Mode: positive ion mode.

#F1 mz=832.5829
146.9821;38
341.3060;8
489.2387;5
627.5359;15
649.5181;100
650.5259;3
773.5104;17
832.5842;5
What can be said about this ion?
Tentatively the lipid PC 38:4 (C46H84NO8P, [M+Na]+). Estimated probability 0.50. tR 20.5 min.
Peak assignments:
- m/z 146.9821 C2H5NaO4P+
- m/z 341.3060 C21H41O3+
- m/z 489.2387 C25H39NaO6P+
- m/z 773.5104 C43H75NaO8P+ (loss of C3H9N)
- m/z 832.5842 precursor

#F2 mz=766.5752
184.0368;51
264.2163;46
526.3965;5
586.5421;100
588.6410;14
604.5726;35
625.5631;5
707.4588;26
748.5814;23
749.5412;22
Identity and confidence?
Tentative composition C44H81NO7P+. A better scan would help confirm this. tR 19.7 min.

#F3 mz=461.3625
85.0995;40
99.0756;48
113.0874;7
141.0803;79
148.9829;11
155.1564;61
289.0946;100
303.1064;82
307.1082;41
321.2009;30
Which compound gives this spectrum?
Ion formula C29H49O4+; adduct and structure open. A better scan would help confirm this. Some main peaks are unassigned, so the spectrum may be mixed. tR 19.8 min.

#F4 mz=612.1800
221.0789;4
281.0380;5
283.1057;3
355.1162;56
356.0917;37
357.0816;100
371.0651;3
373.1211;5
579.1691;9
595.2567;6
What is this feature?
Reads as siloxane background ion. A better scan would help confirm this. Estimated probability 0.93. tR 20.4 min.

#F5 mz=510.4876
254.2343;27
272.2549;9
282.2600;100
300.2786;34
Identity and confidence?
Tentative composition C32H64NO3+. A better scan would help confirm this. Some main peaks are unassigned, so the spectrum may be mixed. tR 20.6 min.

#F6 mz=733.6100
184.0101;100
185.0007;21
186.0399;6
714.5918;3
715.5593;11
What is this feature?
Tentative composition C42H86O7P+. A better scan would help confirm this. Some main peaks are unassigned, so the spectrum may be mixed. tR 20.2 min.

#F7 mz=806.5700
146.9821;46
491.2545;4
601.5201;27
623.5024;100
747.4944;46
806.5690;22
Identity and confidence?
Likely the lipid PC 36:3 (C44H82NO8P, [M+Na]+). Estimated probability 0.83. tR 19.4 min.
Peak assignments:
- m/z 146.9821 C2H5NaO4P+
- m/z 747.4944 C41H73NaO8P+ (loss of C3H9N)
- m/z 806.5690 precursor

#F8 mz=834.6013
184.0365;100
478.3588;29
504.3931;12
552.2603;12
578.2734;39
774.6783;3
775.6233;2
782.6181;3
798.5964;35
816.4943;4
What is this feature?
Tentatively the lipid PC 40:6 (C48H84NO8P, [M+H]+). Estimated probability 0.51. tR 20.2 min.
Peak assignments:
- m/z 184.0365 C4H11NO5P+
- m/z 478.3588 C29H51O3P+•

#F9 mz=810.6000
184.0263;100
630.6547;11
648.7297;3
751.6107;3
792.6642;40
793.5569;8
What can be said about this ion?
Tentative composition C46H85NO8P+. Some main peaks are unassigned, so the spectrum may be mixed. tR 19.6 min.

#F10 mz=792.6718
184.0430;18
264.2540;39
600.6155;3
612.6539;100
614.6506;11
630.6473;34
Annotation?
Tentative composition C48H90NO7+. A better scan would help confirm this. tR 19.7 min.

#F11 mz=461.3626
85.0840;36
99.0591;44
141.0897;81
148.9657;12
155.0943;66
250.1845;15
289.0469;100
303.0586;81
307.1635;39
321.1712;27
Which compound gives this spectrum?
Tentative composition C29H49O4+. A better scan would help confirm this. Some main peaks are unassigned, so the spectrum may be mixed. tR 19.5 min.

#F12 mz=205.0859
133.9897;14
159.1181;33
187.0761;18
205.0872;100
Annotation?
Tentative composition C12H13O3+. tR 20.0 min.

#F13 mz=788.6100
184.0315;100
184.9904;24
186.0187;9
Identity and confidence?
Tentatively the lipid PC 36:1 (C44H86NO8P, [M+H]+). A better scan would help confirm this. Estimated probability 0.60. tR 20.6 min.

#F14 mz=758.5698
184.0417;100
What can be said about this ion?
Tentative composition C42H81NO8P+. A better scan would help confirm this. Some main peaks are unassigned, so the spectrum may be mixed. tR 19.3 min.

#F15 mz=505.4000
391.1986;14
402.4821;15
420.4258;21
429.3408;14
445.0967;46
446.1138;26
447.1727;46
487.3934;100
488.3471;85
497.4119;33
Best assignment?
Tentative composition C30H53N2O4+. tR 19.9 min.

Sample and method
Mass spectrometer: LTQ Velos ETD
Method: lipidomics LC-MS/MS positive mode
Run type: pooled QC
Study: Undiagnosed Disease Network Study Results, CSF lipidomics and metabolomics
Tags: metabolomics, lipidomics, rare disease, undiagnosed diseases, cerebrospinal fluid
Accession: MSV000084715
